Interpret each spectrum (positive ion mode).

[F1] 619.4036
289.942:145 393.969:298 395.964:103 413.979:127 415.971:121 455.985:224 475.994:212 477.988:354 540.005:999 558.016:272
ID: Tentative composition C30H60NaO11+. Some main peaks are unassigned, so the spectrum may be mixed. tR 5.1 min.

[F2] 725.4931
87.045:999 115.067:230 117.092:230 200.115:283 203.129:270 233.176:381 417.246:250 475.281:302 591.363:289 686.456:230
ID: Fragments with one fitting formula: 117.092 C6H13O2+, 87.045 C4H7O2+. Formula: undetermined. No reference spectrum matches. tR 8.4 min.

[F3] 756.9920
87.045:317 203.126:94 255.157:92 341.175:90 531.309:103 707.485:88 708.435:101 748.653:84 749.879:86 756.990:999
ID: Fragments with one fitting formula: 87.045 C4H7O2+. Formula: undetermined. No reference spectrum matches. tR 8.6 min.

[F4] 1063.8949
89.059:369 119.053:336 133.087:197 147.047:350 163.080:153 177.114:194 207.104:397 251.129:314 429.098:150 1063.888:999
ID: Fragments with one fitting formula: 133.087 C6H13O3+, 89.059 C4H9O2+. Often a marker: 133.087 (polyethylene glycol unit), 89.059 (polyethylene glycol unit); isomers are possible. Formula: undetermined. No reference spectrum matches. tR 9.5 min.

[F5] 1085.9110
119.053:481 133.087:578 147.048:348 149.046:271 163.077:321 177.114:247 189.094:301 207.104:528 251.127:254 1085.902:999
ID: Fragments with one fitting formula: 133.087 C6H13O3+. Often a marker: 133.087 (polyethylene glycol unit); isomers are possible. Formula: undetermined. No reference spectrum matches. tR 9.5 min.

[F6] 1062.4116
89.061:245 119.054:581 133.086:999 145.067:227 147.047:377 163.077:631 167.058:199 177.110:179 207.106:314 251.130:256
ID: Formula: undetermined. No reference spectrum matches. tR 9.6 min.

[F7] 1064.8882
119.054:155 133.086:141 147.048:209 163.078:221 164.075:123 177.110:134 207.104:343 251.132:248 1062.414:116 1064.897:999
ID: Formula: undetermined. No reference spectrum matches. tR 9.7 min.

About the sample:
Sample origin: Homo sapiens
Mass spectrometer: maXis
This injection: time: clinic visit; extract: methanol 100%; method: reverse phase C18, ESI positive, maXis Impact HD; side: Right; clinical group: transplant recipients, chronic illness; treatment: immunosuppressant therapy after organ transplant; material: axilla skin swab
Study: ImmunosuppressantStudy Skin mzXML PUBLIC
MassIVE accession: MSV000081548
